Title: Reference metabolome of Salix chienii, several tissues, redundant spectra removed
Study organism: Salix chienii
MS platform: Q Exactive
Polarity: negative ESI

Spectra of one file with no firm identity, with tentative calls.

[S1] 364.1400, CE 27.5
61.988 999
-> Ranked ion formulas (unconfirmed): C18H22NO7-, score 0.89. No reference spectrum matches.

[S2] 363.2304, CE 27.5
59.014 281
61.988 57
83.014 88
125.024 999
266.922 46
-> Ranked ion formulas (unconfirmed): C18H36O5P-, score 0.64; C20H31N2O4-, score 0.15. The first would be C18H37O5P as [M-H]-. Assuming C18H36O5P-: assigned ions: 83.014 C4H3O2-, 59.014 C2H3O2-. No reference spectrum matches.

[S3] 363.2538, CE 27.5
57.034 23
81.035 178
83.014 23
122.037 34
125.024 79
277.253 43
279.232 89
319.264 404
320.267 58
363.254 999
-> [M-H]- of C22H36O4; a weak lead is 1-(2,4,6-trihydroxyphenyl)hexadecan-1-one, CCCCCCCCCCCCCCCC(=O)c1c(O)cc(O)cc1O or something close to it.
Peak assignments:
363.254 precursor
319.264 C21H35O2-
277.253 C19H33O-
125.024 C6H5O3-
83.014 C4H3O2-
81.035 C5H5O-
57.034 C3H5O-
Possible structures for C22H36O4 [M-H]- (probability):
39% 1-(2,4,6-trihydroxyphenyl)hexadecan-1-one, CCCCCCCCCCCCCCCC(=O)c1c(O)cc(O)cc1O
61% none of these

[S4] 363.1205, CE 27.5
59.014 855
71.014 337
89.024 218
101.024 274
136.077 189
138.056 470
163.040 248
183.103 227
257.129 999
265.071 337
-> Small ions: 136.077 C8H10NO-, 101.024 C4H5O3-, 89.024 C3H5O3-, 71.014 C3H3O2-, 59.014 C2H3O2-. Commonly read as 89.024 (lactate), though other structures fit. No formula scored well. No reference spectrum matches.

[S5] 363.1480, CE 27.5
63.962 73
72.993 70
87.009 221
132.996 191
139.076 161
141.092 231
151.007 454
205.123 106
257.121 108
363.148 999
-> Ranked ion formulas (unconfirmed): C16H27O7S-, score 0.86. The first would be C16H28O7S as [M-H]-. Assuming C16H27O7S-: fragments: 257.121 C13H21O3S-, 205.123 C13H17O2-, 151.007 C4H7O4S-, 141.092 C8H13O2-, 139.076 C8H11O2-, 132.996 C4H5O3S-, 87.009 C3H3O3-, 72.993 C2HO3-. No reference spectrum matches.

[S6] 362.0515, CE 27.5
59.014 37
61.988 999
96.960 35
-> Likely inorganic or metal-containing ion.

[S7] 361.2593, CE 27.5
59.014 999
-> Best ion formula, uncertain: C19H37O6-.
Peak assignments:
59.014 C2H3O2-

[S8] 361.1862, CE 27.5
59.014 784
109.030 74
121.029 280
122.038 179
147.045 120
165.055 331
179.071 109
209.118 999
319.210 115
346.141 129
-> Best ion formula, uncertain: C17H29O8-.
Peak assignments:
209.118 C12H17O3-
179.071 C10H11O3-
165.055 C9H9O3-
147.045 C9H7O2-
122.038 C7H6O2-•
121.029 C7H5O2-
109.030 C6H5O2-
59.014 C2H3O2-

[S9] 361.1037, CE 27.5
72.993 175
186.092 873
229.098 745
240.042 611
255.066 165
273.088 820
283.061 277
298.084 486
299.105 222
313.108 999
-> Small ions: 72.993 C2HO3-. No formula scored well. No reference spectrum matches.

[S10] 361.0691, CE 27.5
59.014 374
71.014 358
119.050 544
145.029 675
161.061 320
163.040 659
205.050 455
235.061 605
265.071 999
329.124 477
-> [M+Cl]- of C15H18O8; a weak lead is O=C(C=Cc1ccc(O)cc1)OCC1OC(O)C(O)C(O)C1O or something close to it.
Peak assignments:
265.071 C13H13O6-
235.061 C12H11O5-
205.050 C11H9O4-
163.040 C9H7O3-
161.061 C10H9O2-
145.029 C9H5O2-
119.050 C8H7O-
71.014 C3H3O2-
59.014 C2H3O2-
Possible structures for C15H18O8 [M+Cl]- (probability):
26% O=C(C=Cc1ccc(O)cc1)OCC1OC(O)C(O)C(O)C1O
3% O=CC(O)C(O)C(O)C(O)COC(=O)C=Cc1ccc(O)cc1
71% none of these

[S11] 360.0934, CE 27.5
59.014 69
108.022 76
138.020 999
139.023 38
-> [M+CH3COO]- of C12H15NO8; a weak lead is p-Nitrophenyl-alpha-galactopyranoside, O=[N+]([O-])c1ccc(OC2OC(CO)C(O)C(O)C2O)cc1 or something close to it.
Peak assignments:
138.020 C6H4NO3-
59.014 C2H3O2-
Possible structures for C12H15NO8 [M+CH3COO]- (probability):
52% p-Nitrophenyl-alpha-galactopyranoside, O=[N+]([O-])c1ccc(OC2OC(CO)C(O)C(O)C2O)cc1
24% O=[N+]([O-])c1ccccc1OC1OC(CO)C(O)C(O)C1O
24% none of these

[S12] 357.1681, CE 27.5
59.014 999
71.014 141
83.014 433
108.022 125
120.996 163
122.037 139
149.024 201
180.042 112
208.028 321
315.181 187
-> Small ions: 83.014 C4H3O2-, 71.014 C3H3O2-, 59.014 C2H3O2-. No formula scored well. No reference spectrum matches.

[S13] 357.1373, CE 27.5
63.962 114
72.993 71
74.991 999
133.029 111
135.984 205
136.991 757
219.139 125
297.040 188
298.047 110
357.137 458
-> Ranked ion formulas (unconfirmed): C17H25O6S-, score 0.73. The first would be C17H26O6S as [M-H]-. Assuming C17H25O6S-: main product ions: 219.139 C14H19O2-, 136.991 C3H5O4S-, 133.029 C8H5O2-, 74.991 C2H3OS-, 72.993 C2HO3-. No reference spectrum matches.

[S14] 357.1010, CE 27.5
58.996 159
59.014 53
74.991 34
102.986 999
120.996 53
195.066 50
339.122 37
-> Ranked ion formulas (unconfirmed): C16H21O7S-, score 0.89. The first would be C16H22O7S as [M-H]-. Assuming C16H21O7S-: main product ions: 195.066 C10H11O4-, 120.996 C3H5O3S-, 102.986 C3H3O2S-, 59.014 C2H3O2-, 58.996 C2H3S-. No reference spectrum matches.

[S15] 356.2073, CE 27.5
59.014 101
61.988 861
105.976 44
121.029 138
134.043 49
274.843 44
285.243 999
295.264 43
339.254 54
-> Best ion formula, uncertain: C18H30NO6-.
Peak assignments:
121.029 C7H5O2-
59.014 C2H3O2-

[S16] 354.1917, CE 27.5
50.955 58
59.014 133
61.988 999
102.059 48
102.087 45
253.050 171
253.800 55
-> Best ion formula, uncertain: C18H28NO6-.
Peak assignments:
59.014 C2H3O2-

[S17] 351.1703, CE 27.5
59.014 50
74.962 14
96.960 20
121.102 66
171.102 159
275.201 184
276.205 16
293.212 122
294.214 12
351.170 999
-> Small ions: 121.102 C9H13-, 59.014 C2H3O2-. No formula scored well. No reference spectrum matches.

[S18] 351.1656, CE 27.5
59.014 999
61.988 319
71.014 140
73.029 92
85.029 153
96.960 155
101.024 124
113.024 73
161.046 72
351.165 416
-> Best ion formula, uncertain: C15H27O9-.
Peak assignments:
351.165 precursor
161.046 C6H9O5-
113.024 C5H5O3-
101.024 C4H5O3-
85.029 C4H5O2-
73.029 C3H5O2-
71.014 C3H3O2-
59.014 C2H3O2-

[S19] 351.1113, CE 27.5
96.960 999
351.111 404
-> Ion C14H23O8S-, likely [M-H]- of C14H24O8S; structure open.
Peak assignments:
351.111 precursor
96.960 HO4S-

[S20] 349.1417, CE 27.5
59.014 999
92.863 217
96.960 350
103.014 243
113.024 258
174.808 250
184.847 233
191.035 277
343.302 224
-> Small ions: 113.024 C5H5O3-, 59.014 C2H3O2-. Commonly read as 113.024 (hexuronic acid or hexose fragment), though other structures fit. No formula scored well. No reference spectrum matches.

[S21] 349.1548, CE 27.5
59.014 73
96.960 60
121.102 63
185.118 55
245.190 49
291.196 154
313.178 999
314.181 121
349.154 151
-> Mass differences fit HCl to 313.178. Small ions: 121.102 C9H13-, 59.014 C2H3O2-. No formula scored well. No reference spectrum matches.

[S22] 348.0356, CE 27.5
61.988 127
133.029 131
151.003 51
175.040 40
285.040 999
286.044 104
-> No formula scored well. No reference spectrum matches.

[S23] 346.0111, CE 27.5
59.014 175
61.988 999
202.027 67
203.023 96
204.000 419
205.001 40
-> Small ions: 59.014 C2H3O2-. No formula scored well. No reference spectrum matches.

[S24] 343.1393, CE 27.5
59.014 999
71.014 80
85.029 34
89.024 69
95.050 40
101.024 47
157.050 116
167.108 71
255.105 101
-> Ion C16H23O8-, likely [M-H]- of C16H24O8; structure open.
Peak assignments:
167.108 C10H15O2-
157.050 C7H9O4-
101.024 C4H5O3-
95.050 C6H7O-
89.024 C3H5O3-
71.014 C3H3O2-
59.014 C2H3O2-

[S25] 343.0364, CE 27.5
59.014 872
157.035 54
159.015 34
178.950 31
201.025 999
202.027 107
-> Small ions: 59.014 C2H3O2-. Ranked ion formulas (unconfirmed): C11H11N4O7S-, score 0.09. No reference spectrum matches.

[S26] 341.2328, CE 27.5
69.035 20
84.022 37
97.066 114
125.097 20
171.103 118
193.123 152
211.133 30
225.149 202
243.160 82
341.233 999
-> A weak lead: FA 18:2;O3 methyl ester, C19H34O5, [M-H]-.
Peak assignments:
341.233 precursor
243.160 C13H23O4-
225.149 C13H21O3-
193.123 C12H17O2-
171.103 C9H15O3-
125.097 C8H13O-
97.066 C6H9O-
69.035 C4H5O-

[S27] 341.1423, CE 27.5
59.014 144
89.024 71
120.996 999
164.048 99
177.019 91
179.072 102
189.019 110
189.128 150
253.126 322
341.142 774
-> Small ions: 89.024 C3H5O3-, 59.014 C2H3O2-. Ranked ion formulas (unconfirmed): C17H25O5S-, score 0.26. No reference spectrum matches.

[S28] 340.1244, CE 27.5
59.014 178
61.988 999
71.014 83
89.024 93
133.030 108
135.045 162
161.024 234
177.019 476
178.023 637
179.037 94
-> Small ions: 89.024 C3H5O3-, 71.014 C3H3O2-, 59.014 C2H3O2-. No formula scored well. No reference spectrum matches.

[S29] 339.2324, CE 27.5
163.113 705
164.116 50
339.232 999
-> Likely 2,2`-Methylenebis(6-tert-butyl-p-cresol), Cc1cc(Cc2cc(C)cc(C(C)(C)C)c2O)c(O)c(C(C)(C)C)c1 (C23H32O2, [M-H]-).
Peak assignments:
339.232 precursor
163.113 C11H15O- (*c1cc(C)cc(C(C)(C)C)c1O)
Possible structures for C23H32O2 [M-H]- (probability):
88% 2,2`-Methylenebis(6-tert-butyl-p-cresol), Cc1cc(Cc2cc(C)cc(C(C)(C)C)c2O)c(O)c(C(C)(C)C)c1
12% none of these

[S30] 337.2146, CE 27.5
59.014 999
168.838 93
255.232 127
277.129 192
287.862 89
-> Best ion formula, uncertain: C17H34ClO4-.
Peak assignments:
59.014 C2H3O2-

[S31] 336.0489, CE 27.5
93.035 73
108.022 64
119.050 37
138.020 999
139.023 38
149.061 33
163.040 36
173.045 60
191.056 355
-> Ranked ion formulas (unconfirmed): C11H15NO9P-, score 0.88; C12H15ClNO8-, score 0.10. The first would be C11H16NO9P as [M-H]-. Assuming C11H15NO9P-: fragments: 191.056 C7H11O6-, 173.045 C7H9O5-, 138.020 C6H4NO3-, 93.035 C6H5O-. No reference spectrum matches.

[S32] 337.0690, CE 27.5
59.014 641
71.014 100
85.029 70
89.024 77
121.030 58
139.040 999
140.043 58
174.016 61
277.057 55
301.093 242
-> Ion C13H18ClO8-, likely [M-H]- of C13H19ClO8; structure open.
Peak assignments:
301.093 C13H17O8-
139.040 C7H7O3-
121.030 C7H5O2-
89.024 C3H5O3-
85.029 C4H5O2-
71.014 C3H3O2-
59.014 C2H3O2-

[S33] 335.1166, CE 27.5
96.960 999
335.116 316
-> Composition C14H23O7S-; not identified further.
Peak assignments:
335.116 precursor
96.960 HO4S-

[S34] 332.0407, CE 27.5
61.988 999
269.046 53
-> Best ion formula, uncertain: C15H10NO8-.
